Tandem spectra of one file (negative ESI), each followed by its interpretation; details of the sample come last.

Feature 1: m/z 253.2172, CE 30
strong (>30%): 209.155 [C13H21O2-] 253.216 [C16H29O2- (precursor)]
medium (5-30%): 80.596 153.558 210.337
Annotation: C16H29O2-; most likely C16H30O2 as [M-H]-. No structure assigned. This scan alone may not settle the call. The spectrum may be mixed. RT = 11.9 min

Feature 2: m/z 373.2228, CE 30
strong (>30%): 59.014 [C2H3O2-]
medium (5-30%): 58.940 87.009 [C3H3O3-] 251.130 289.008
Annotation: Ion formula probably C19H33O7-. The spectrum may be mixed. RT = 11.8 min

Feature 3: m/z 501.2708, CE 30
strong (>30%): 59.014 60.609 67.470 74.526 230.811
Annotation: Ion formula probably C25H41O10-. This ion alone may not settle the call. Some main peaks are unassigned, so the spectrum may be mixed. The spectrum may be mixed. RT = 11.9 min

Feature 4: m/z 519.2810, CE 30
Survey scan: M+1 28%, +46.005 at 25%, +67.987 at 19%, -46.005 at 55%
strong (>30%): 59.014 [C2H3O2-] 97.066 [C6H9O-] 112.983
medium (5-30%): 96.871 101.024 [C4H5O3-] 104.045 171.847
Annotation: Ion formula probably C25H43O11-. This scan alone may not settle the call. RT = 11.9 min

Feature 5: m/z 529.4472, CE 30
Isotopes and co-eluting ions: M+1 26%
strong (>30%): 59.014 [C2H3O2-]
medium (5-30%): 84.200 312.066
Annotation: Ion formula probably C31H61O6-. This scan alone may not settle the call. RT = 11.9 min

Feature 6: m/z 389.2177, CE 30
strong (>30%): 59.014 [C2H3O2-]
medium (5-30%): 68.321 70.359 83.577 109.148 113.061 [C6H9O2-] 294.640
Annotation: Composition C19H33O8-; not identified further. The spectrum may be mixed. RT = 11.9 min

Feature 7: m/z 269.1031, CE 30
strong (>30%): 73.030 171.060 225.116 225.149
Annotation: Ion formula probably C13H17O6-. This scan alone may not settle the call. The spectrum may be mixed. RT = 12.0 min

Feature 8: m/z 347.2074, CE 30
strong (>30%): 59.014 [C2H3O2-]
medium (5-30%): 95.931 100.012 113.061 [C6H9O2-] 151.862 164.066 238.902
Annotation: Ion formula probably C17H31O7-. This ion alone may not settle the call. The spectrum may be mixed. RT = 11.9 min

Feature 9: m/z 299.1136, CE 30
strong (>30%): 55.065 57.035 [C3H5O-] 59.014 [C2H3O2-] 87.009 [C3H3O3-] 113.061 [C6H9O2-] 200.180
Annotation: Composition C14H19O7-; not identified further. This scan alone may not settle the call. The spectrum may be mixed. RT = 11.9 min

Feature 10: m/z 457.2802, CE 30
strong (>30%): 59.014 [C2H3O2-]
medium (5-30%): 155.927 337.195 423.439
Annotation: Ion formula probably C24H41O8-. The spectrum may be mixed. RT = 11.9 min

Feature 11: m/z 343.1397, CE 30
strong (>30%): 59.014 [C2H3O2-]
medium (5-30%): 60.999 82.983 97.066 [C6H9O-] 99.045 [C5H7O2-] 113.061 [C6H9O2-] 216.020 240.054 274.193 343.137 [C16H23O8- (precursor)]
Annotation: Composition C16H23O8-; not identified further. This scan alone may not settle the call. The spectrum may be mixed. RT = 12.0 min

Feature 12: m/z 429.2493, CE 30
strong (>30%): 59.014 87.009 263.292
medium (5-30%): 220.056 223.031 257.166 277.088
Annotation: Ion formula probably C22H37O8-. This scan alone may not settle the call. Some main peaks are unassigned, so the spectrum may be mixed. The spectrum may be mixed. RT = 11.8 min

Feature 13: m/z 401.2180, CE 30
strong (>30%): 59.014 [C2H3O2-]
medium (5-30%): 55.047 66.475 110.047 124.371 170.658
Annotation: Ion formula probably C20H33O8-. The spectrum may be mixed. RT = 11.8 min

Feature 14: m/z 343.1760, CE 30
strong (>30%): 59.014 [C2H3O2-] 116.551 181.130
medium (5-30%): 66.140 87.009 [C3H3O3-]
Annotation: Ion formula probably C17H27O7-. The spectrum may be mixed. RT = 11.8 min

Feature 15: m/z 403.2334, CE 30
strong (>30%): 59.014 [C2H3O2-] 97.066 [C6H9O-]
medium (5-30%): 68.272 74.119 94.757 97.697 135.231
Annotation: Composition C20H35O8-; not identified further. The spectrum may be mixed. RT = 11.8 min

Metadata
Organism or sample type: Caenorhabditis elegans
Mass spectrometer: Thermo Orbitrap ID-X Tribrid
Material: whole worms (day 1 adults)
Time: day 1 adult
Medium: NGM plates with OP50, 51 mM NaCl
Method: negative mode lipidomics, C18
Genotype: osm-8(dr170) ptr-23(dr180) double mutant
This injection: sample source: C.Elegans tissue
Dataset: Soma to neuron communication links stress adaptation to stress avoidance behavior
